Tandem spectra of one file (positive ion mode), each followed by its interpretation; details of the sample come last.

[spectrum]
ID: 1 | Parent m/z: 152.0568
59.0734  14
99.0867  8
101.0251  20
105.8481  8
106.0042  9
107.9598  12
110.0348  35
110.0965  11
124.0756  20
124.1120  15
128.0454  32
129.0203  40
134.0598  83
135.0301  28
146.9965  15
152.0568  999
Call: Ion formula C5H6N5O+; adduct and structure open. RT = 0.4 min

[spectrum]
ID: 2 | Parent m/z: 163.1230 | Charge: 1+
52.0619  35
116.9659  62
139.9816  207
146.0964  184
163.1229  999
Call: C10H15N2+; most likely C10H14N2 as [M+H]+. No structure assigned. RT = 0.9 min

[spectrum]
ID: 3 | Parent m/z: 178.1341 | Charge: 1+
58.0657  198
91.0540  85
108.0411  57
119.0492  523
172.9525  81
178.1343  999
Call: Ion formula probably C10H16N3+. A better scan would help confirm this. RT = 1.2 min

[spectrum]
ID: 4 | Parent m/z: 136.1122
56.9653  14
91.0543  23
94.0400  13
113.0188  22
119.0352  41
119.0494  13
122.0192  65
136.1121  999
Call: Ion formula C9H14N+; adduct and structure open. RT = 0.5 min

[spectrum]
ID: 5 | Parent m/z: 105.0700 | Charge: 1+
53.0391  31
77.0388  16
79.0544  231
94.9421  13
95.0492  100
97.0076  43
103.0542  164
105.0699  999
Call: Ion formula C8H9+; adduct and structure open. RT = 0.6 min

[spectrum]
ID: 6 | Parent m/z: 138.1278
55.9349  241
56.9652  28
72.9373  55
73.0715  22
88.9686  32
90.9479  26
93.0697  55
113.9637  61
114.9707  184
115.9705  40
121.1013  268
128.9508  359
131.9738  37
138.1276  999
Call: Ion formula C9H16N+; adduct and structure open. A better scan would help confirm this. RT = 0.8 min

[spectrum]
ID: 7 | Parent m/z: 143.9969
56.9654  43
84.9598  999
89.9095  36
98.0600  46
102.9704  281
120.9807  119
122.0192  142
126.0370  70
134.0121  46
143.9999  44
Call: Likely inorganic or metal-containing ion. Confidence 0.80. RT = 0.5 min

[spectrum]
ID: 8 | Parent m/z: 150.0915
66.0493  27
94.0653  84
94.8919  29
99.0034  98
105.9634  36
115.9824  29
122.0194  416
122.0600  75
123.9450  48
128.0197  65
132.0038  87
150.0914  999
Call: Ion formula probably C9H12NO+. RT = 0.4 min

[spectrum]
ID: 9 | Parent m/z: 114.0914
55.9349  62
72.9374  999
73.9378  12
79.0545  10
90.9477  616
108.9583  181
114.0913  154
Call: Ion formula probably C6H12NO+. Much of the strong signal is not assigned to this ion. RT = 0.9 min

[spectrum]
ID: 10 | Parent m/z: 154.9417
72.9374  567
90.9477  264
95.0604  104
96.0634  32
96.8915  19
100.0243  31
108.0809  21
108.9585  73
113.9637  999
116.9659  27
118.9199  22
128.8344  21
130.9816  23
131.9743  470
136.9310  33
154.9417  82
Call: Likely inorganic or metal-containing ion. Confidence 0.80. RT = 0.4 min

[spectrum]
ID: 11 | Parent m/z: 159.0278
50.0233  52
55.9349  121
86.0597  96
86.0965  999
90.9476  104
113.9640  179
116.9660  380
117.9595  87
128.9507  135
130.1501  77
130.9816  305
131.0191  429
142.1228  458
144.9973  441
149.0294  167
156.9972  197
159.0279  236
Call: Ion formula C5H4N4NaO+; adduct and structure open. This ion alone may not settle the call. Much of the strong signal is not assigned to this ion. RT = 0.4 min

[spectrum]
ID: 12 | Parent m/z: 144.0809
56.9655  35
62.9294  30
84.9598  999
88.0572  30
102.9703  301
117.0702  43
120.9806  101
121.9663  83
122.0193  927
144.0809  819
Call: Ion formula C10H10N+; adduct and structure open. A better scan would help confirm this. Much of the strong signal is not assigned to this ion. RT = 1.1 min

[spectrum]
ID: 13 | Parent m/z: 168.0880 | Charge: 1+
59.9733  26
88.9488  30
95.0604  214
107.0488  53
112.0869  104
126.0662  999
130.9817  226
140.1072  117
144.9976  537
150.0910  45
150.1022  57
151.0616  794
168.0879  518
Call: C6H10N5O+; most likely C6H9N5O as [M+H]+. No structure assigned. Confidence 0.90. RT = 0.4 min.
Structure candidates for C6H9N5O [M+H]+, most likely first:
  46% 2-(4-methyl-6-oxo-1H-pyrimidin-2-yl)guanidine, Cc1cc(=O)[nH]c(N=C(N)N)n1
  12% 2-Amino-2,3,6,7-tetrahydro-1H-pteridin-4-one, NC1NC(=O)C2=NCCN=C2N1
  3% Cc1cnc(N=C(N)N)[nH]c1=O (in silico)
  39% something else
Annotated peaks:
  168.0879 C6H10N5O+ (precursor)
  151.0616 C6H7N4O+ loss of NH3
  126.0662 C5H8N3O+ loss of CH2N2
  112.0869 C5H10N3+ loss of CN2O
  95.0604 C5H7N2+ loss of CH3N3O

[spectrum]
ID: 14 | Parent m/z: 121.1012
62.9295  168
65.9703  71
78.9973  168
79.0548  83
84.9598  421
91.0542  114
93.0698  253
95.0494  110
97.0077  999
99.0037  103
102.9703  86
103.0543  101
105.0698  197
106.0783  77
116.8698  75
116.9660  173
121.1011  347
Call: Ion formula probably C9H13+. Much of the strong signal is not assigned to this ion. RT = 0.6 min

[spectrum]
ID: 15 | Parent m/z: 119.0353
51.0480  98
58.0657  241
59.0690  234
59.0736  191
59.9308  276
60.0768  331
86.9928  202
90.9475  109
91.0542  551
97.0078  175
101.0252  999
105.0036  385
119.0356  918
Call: Ion formula probably C5H3N4+. This ion alone may not settle the call. RT = 0.4 min

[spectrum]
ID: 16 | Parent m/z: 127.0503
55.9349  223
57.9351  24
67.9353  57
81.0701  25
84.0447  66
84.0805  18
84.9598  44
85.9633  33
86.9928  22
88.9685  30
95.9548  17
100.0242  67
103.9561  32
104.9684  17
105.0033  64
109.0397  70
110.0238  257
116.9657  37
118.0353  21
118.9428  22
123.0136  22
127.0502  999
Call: C5H7N2O2+; most likely C5H6N2O2 as [M+H]+. No structure assigned. RT = 0.4 min

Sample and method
Source given for the study: environmental samples
Mass spectrometer: Q Exactive
Method: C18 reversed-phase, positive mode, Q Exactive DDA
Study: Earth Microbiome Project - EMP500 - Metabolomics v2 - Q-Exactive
